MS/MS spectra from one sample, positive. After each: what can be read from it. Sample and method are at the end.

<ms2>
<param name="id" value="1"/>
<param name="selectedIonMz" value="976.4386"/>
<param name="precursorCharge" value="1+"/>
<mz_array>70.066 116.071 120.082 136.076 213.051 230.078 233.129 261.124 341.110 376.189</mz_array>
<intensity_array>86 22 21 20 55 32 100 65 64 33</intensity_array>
<ion>"C4H8N+" "C5H10NO2+" "C8H10N+" "C8H10NO+" "C8H9N2O5+" "C8H12N3O5+" "C13H17N2O2+" "C14H17N2O3+" "" ""</ion>
</ms2>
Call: Best ion formula, uncertain: C47H62N9O14+. Class: Polypeptides. Estimated probability 0.72. Eluted at 6.7 min.

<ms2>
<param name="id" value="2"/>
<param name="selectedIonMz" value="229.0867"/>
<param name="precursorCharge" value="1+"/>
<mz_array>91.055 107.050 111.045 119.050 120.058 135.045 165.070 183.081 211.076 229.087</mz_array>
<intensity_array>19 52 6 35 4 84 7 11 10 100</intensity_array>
<ion>"C7H7+ benzyl/tropylium" "C7H7O+ loss of C7H6O2" "C6H7O2+ loss of C8H6O" "C8H7O+ loss of C6H6O2" "" "C8H7O2+ loss of C6H6O" "C13H9+ loss of CH2O2 + H2O" "C13H11O+ loss of CH2O2" "C14H11O2+ loss of H2O" "C14H13O3+ precursor"</ion>
</ms2>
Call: [M+H]+ of C14H12O3, probably O=C1C=C(C=Cc2ccc(O)cc2)C=C(O)C1. Estimated probability 0.75. Eluted at 6.7 min.
Possible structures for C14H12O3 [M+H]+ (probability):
  O=C1C=C(C=Cc2ccc(O)cc2)C=C(O)C1, p=75%
  not listed, p=25%

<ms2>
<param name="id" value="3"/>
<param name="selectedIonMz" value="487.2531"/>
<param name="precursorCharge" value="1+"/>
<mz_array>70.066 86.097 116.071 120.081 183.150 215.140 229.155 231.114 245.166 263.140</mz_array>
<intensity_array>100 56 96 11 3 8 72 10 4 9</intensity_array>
<ion>"C4H8N+" "C5H12N+" "C5H10NO2+" "C8H10N+" "" "C10H19N2O3+" "C11H21N2O3+" "C13H15N2O2+" "" "C14H19N2O3+"</ion>
</ms2>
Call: Best ion formula, uncertain: C20H35N6O8+. This spectrum alone may not be enough to confirm it. Estimated probability 0.65. Eluted at 6.7 min.
Possible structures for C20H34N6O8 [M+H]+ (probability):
  CC(NC(=O)C(N)CC(=O)O)C(=O)NCC(=O)N1CCCC1C(=O)NC(CCCCN)C(=O)O (in silico), p=13%
  not listed, p=87%

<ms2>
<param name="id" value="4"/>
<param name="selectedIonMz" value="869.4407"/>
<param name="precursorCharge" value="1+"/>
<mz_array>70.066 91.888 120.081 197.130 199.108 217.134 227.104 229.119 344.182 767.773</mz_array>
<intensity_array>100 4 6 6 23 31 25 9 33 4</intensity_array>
<ion>"C4H8N+" "" "C8H10N+" "" "C9H15N2O3+" "C13H17N2O+" "C10H15N2O4+" "C10H17N2O4+" "" ""</ion>
</ms2>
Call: Ion C42H61N8O12+, likely [M+H]+ of C42H60N8O12; structure open. Estimated probability 0.74. Eluted at 6.8 min.

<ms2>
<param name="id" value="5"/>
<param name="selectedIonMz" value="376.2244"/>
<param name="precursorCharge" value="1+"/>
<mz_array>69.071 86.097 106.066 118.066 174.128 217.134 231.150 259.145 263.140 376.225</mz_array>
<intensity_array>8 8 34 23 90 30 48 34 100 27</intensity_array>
<ion>"C5H9+" "C5H12N+" "C7H8N+" "C8H8N+" "C12H16N+" "C13H17N2O+ loss of C7H13NO3" "C14H19N2O+ loss of C6H11NO3" "C15H19N2O2+ loss of C5H11NO2" "C14H19N2O3+ loss of C6H11NO" "C20H30N3O4+ precursor"</ion>
</ms2>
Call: Best ion formula, uncertain: C20H30N3O4+. Estimated probability 0.88. Eluted at 6.8 min.

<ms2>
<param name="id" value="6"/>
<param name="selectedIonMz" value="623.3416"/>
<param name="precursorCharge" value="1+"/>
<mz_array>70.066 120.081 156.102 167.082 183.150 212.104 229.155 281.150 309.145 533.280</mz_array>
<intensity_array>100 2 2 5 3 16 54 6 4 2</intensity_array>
<ion>"C4H8N+" "" "" "C8H11N2O2+" "" "C9H14N3O3+" "C11H21N2O3+" "C14H21N2O4+" "C15H21N2O5+" ""</ion>
</ms2>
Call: Best ion formula, uncertain: C29H47N6O9+. Estimated probability 0.81. Eluted at 6.8 min.

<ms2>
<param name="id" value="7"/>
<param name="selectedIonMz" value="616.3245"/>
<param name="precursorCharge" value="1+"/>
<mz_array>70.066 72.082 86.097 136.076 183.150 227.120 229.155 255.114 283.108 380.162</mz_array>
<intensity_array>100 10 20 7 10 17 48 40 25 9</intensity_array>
<ion>"C4H8N+" "C4H10N+" "C5H12N+" "C8H10NO+" "C10H19N2O+" "" "C11H21N2O3+" "C15H15N2O2+" "C16H15N2O3+" "C21H22N3O4+"</ion>
</ms2>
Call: Best ion formula, uncertain: C32H46N3O9+. Estimated probability 0.54. Eluted at 6.8 min.

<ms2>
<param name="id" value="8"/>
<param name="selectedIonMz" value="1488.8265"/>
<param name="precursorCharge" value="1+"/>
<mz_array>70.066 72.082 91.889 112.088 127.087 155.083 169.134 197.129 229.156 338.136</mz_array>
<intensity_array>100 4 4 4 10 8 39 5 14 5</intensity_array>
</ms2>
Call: By mass alone: 169.134 C9H17N2O+, 155.083 C7H11N2O2+, 127.087 C6H11N2O+, 70.066 C4H8N+. Possible markers: 70.066 (proline immonium). No formula scored well. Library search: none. Eluted at 6.9 min.

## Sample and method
Species: Akkermansia muciniphila
Instrument: Q Exactive
Time: 18 h
Treatment: chemical mixture added
Method: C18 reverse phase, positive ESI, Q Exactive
Extract: methanol-water 4:1
Strain: ATCC BAA-835
Title: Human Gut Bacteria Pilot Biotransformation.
